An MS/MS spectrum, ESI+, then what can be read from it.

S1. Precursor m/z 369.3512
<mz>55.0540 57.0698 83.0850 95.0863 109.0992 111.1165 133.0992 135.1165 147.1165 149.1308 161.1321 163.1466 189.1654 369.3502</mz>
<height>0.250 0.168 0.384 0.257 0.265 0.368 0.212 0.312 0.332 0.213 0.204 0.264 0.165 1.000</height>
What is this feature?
Ion formula C27H45+; adduct and structure open.

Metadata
Species: Homo sapiens
Instrument: 6545 Q-TOF LC/MS
Data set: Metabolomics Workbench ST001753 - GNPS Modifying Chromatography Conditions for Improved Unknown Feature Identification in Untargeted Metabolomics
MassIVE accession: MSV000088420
